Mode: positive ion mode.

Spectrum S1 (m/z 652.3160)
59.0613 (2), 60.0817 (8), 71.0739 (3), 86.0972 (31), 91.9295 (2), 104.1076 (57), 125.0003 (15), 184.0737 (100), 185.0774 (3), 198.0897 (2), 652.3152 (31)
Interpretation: By mass alone: 104.1076 C5H14NO+, 86.0972 C5H12N+, 60.0817 C3H10N+. tR 2.6 min.

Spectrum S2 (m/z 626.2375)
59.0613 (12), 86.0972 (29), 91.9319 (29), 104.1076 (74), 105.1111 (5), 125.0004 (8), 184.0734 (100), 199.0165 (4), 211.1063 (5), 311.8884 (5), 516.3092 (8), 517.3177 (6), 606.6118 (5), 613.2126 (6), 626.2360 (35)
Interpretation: By mass alone: 104.1076 C5H14NO+, 86.0972 C5H12N+, 59.0613 C2H7N2+. tR 2.6 min.

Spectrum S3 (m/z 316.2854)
57.0708 (3), 70.0659 (5, C4H8N+), 87.0448 (83, C4H7O2+), 88.0764 (16, C4H10NO+), 91.9302 (4), 102.0919 (20, C5H12NO+), 230.2477 (5, C14H32NO+ (loss of C4H6O2)), 256.2639 (48, C16H34NO+ (loss of C2H4O2)), 257.2668 (3), 316.2851 (100, C18H38NO3+ (precursor))
Interpretation: Tentatively 2-[dodecyl(2-hydroxyethyl)amino]ethyl acetate, CCCCCCCCCCCCN(CCO)CCOC(C)=O or a related isomer (C18H37NO3, [M+H]+). tR 2.6 min.
Possible structures for C18H37NO3 [M+H]+ (probability): 2-[dodecyl(2-hydroxyethyl)amino]ethyl acetate, CCCCCCCCCCCCN(CCO)CCOC(C)=O: 0.58 | not listed: 0.42

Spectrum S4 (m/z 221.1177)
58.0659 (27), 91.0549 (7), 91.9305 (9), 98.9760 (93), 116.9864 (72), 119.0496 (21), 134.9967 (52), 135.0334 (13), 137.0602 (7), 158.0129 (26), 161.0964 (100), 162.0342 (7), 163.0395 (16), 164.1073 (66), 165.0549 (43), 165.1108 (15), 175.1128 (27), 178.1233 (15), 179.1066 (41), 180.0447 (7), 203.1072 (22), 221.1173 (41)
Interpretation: Likely formula C13H16O3 ([M+H]+, ion C13H17O3+). Some main peaks are unassigned, so the spectrum may be mixed. tR 2.6 min.

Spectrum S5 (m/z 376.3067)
57.0708 (5, C4H9+), 59.0611 (6), 70.0660 (20, C4H8N+), 71.0865 (2), 80.9484 (4), 91.9287 (3), 91.9335 (7), 96.0096 (2), 103.0395 (56, C4H7O3+), 132.1020 (9, C6H14NO2+), 146.1179 (12, C7H16NO2+), 285.3193 (3), 300.2905 (62, C18H38NO2+ (loss of C2H4O3)), 301.2940 (6), 314.2692 (25, C18H36NO3+ (loss of C2H6O2)), 315.2733 (3), 376.3054 (100, C20H42NO5+ (precursor))
Interpretation: Likely formula C20H41NO5 ([M+H]+, ion C20H42NO5+). tR 2.6 min.

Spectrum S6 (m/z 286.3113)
57.0707 (4, C4H9+), 62.0609 (6, C2H8NO+), 71.0864 (3, C5H11+), 85.1019 (1), 113.0602 (3), 212.2376 (9, C14H30N+ (loss of C4H10O)), 213.2408 (1), 230.2481 (51, C14H32NO+ (loss of C4H8)), 231.2514 (5), 286.3109 (100, C18H40NO+ (precursor))
Interpretation: Ion formula probably C18H40NO+. tR 2.6 min.

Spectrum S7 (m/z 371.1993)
57.0708 (14, C4H9+), 59.0613 (12, C2H7N2+), 60.0817 (7, C3H10N+), 67.0551 (4, C5H7+), 85.0292 (89, C4H5O2+), 85.0656 (14, C5H9O+), 86.0326 (3), 91.9338 (8), 101.0603 (3), 111.0444 (4, C6H7O2+), 129.0553 (9, C6H9O3+), 147.0658 (4), 147.1173 (3), 175.0157 (91), 176.0184 (3), 231.0779 (12, C12H11N2O3+ (loss of C9H16O)), 259.0730 (22, C13H11N2O4+ (loss of C8H16)), 311.2234 (3), 315.1360 (100, C17H19N2O4+ (loss of C4H8)), 316.1398 (10), 353.2712 (2), 371.1986 (40, C21H27N2O4+ (precursor))
Interpretation: Likely formula C21H26N2O4 ([M+H]+, ion C21H27N2O4+). tR 2.6 min.

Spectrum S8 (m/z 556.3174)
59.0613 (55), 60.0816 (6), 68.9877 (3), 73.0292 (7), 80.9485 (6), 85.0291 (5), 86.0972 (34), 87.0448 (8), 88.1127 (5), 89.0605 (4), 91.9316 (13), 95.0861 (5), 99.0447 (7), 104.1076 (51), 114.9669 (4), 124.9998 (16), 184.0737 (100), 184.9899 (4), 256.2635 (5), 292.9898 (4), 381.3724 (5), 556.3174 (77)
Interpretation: By mass alone: 104.1076 C5H14NO+, 95.0861 C7H11+, 87.0448 C4H7O2+, 86.0972 C5H12N+, 73.0292 C3H5O2+, 60.0816 C3H10N+, 59.0613 C2H7N2+. tR 2.6 min.

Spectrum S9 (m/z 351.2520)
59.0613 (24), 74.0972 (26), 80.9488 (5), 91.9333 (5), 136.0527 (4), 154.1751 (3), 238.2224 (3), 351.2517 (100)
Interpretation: Composition C21H35O4+; not identified further. A better scan would help confirm this. tR 2.6 min.

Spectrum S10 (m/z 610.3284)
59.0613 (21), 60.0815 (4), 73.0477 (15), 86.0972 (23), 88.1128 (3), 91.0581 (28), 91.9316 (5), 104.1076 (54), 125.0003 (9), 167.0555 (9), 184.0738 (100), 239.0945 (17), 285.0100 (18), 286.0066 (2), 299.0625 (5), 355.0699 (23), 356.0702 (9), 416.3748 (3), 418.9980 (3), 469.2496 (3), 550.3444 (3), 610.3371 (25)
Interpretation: By mass alone: 104.1076 C5H14NO+, 86.0972 C5H12N+, 59.0613 C2H7N2+. tR 2.7 min.

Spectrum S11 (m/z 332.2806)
57.0708 (7, C4H9+), 70.0659 (10, C4H8N+), 71.0866 (3), 88.0764 (26, C4H10NO+), 91.9315 (3), 102.0921 (22, C5H12NO+), 103.0396 (23, C4H7O3+), 150.1110 (2), 159.1955 (2), 201.1450 (2), 256.2636 (85, C16H34NO+ (loss of C2H4O3)), 257.2675 (10), 270.2431 (3), 270.2795 (7, C17H36NO+ (loss of CH2O3)), 332.2804 (100, C18H38NO4+ (precursor))
Interpretation: Ion formula probably C18H38NO4+. tR 2.7 min.

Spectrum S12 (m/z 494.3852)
54.9320 (3), 57.0707 (6, C4H9+), 59.0613 (23), 70.0659 (3, C4H8N+), 71.0863 (3), 85.0292 (7, C4H5O2+), 88.0764 (15, C4H10NO+), 91.9307 (11), 99.0446 (4, C5H7O2+), 102.0918 (8, C5H12NO+), 102.1282 (2), 128.0475 (2), 131.0896 (2), 152.9409 (2), 175.1121 (3), 200.2011 (76, C12H26NO+), 201.2048 (2), 216.8656 (2), 221.1177 (2), 321.2070 (13, C19H29O4+ (loss of C10H23NO)), 377.0908 (3), 494.3849 (100, C29H52NO5+ (precursor))
Interpretation: Ion formula probably C29H52NO5+. A better scan would help confirm this. tR 2.7 min.

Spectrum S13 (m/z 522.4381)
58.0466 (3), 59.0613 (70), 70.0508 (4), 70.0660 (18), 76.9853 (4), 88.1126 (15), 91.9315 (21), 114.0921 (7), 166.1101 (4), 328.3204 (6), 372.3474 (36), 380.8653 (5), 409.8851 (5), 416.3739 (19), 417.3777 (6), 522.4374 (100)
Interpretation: By mass alone: 88.1126 C5H14N+, 70.0660 C4H8N+, 59.0613 C2H7N2+. tR 2.7 min.

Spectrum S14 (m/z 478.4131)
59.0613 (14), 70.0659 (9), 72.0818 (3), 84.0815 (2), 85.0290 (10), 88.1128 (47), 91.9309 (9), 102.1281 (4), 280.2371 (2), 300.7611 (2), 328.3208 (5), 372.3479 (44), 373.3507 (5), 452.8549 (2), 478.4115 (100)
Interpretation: By mass alone: 102.1281 C6H16N+, 88.1128 C5H14N+, 85.0290 C4H5O2+, 72.0818 C4H10N+, 70.0659 C4H8N+, 59.0613 C2H7N2+. Formula candidates: C26H56NO6+ (score 0.14, explains 67%). tR 2.7 min.

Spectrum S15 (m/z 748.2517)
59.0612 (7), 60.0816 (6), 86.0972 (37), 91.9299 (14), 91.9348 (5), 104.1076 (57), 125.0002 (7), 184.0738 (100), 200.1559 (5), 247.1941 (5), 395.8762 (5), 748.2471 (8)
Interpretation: By mass alone: 104.1076 C5H14NO+, 86.0972 C5H12N+, 60.0816 C3H10N+, 59.0612 C2H7N2+. tR 2.7 min.

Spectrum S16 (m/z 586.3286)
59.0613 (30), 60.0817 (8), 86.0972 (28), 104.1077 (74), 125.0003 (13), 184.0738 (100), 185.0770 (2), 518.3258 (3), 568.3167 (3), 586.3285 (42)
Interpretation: By mass alone: 104.1077 C5H14NO+, 86.0972 C5H12N+, 60.0817 C3H10N+, 59.0613 C2H7N2+. tR 2.7 min.

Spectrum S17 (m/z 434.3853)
57.0707 (2), 59.0613 (6), 69.0344 (2), 70.0660 (11, C4H8N+), 84.0816 (2), 86.0970 (3, C5H12N+), 91.9309 (2), 119.0494 (2, C8H7O+), 119.0860 (10, C9H11+), 120.0892 (6), 132.1026 (6, C6H14NO2+), 135.0807 (4, C9H11O+), 136.0837 (1), 146.1177 (6, C7H16NO2+), 163.0756 (5), 220.1328 (4), 284.2945 (3, C18H38NO+ (loss of C6H14O4)), 328.3214 (43, C20H42NO2+ (loss of C4H10O3)), 329.3249 (6), 372.3477 (20, C22H46NO3+ (loss of C2H6O2)), 373.3510 (2), 434.3848 (100, C24H52NO5+ (precursor))
Interpretation: Ion formula probably C24H52NO5+. tR 2.8 min.
Possible structures for C24H51NO5 [M+H]+ (probability): CCCCCCCCCCCCCCN(CCOCCO)CCOCCOCCO (in silico): 0.22 | not listed: 0.78

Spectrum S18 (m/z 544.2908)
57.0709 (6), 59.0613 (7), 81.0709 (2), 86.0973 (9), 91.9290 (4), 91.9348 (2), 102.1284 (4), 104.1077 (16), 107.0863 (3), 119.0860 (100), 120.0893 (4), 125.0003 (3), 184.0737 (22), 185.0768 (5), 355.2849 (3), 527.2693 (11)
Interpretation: Mass differences fit NH3 to 527.2693. By mass alone: 119.0860 C9H11+, 104.1077 C5H14NO+, 86.0973 C5H12N+, 59.0613 C2H7N2+, 57.0709 C4H9+. tR 2.8 min.

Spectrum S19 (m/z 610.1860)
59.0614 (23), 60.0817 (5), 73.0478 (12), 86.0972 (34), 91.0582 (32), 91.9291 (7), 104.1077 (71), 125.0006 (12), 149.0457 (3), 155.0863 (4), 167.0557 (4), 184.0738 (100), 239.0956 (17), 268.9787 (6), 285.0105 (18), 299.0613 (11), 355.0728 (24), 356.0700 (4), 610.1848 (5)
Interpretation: Likely siloxane background ion. A better scan would help confirm this. tR 2.8 min.

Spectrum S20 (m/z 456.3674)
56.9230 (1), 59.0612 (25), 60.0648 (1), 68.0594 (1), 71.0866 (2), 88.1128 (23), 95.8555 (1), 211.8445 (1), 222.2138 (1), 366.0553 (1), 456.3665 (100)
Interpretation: By mass alone: 88.1128 C5H14N+, 71.0866 C5H11+, 59.0612 C2H7N2+. tR 2.8 min.

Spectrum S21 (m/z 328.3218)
57.0708 (4, C4H9+), 59.0612 (3), 71.0862 (4, C5H11+), 85.1020 (2, C6H13+), 88.0760 (1, C4H10NO+), 91.9321 (7), 93.0706 (1, C7H9+), 98.9847 (3), 99.0449 (1, C5H7O2+), 102.1286 (1, C6H16N+), 104.8476 (1), 114.0919 (9, C6H12NO+), 126.1673 (1), 129.0187 (2), 132.1022 (20, C6H14NO2+ (loss of C14H28)), 157.0132 (2), 256.2635 (2, C16H34NO+ (loss of C4H8O)), 309.8295 (1), 328.3213 (100, C20H42NO2+ (precursor))
Interpretation: Ion formula probably C20H42NO2+. tR 2.8 min.

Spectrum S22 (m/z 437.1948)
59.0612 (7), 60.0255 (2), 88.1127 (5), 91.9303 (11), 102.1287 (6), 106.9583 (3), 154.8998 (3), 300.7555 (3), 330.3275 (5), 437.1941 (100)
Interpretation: Ion formula probably C24H30NaO6+. A better scan would help confirm this. tR 2.8 min.

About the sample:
Organism: Homo sapiens
Acquired on: Q-Exactive
Preparation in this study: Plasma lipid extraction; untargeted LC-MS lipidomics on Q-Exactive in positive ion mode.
Clinical group: early-stage lung cancer
Material: plasma
Method: positive mode LC-MS, Q-Exactive
Study: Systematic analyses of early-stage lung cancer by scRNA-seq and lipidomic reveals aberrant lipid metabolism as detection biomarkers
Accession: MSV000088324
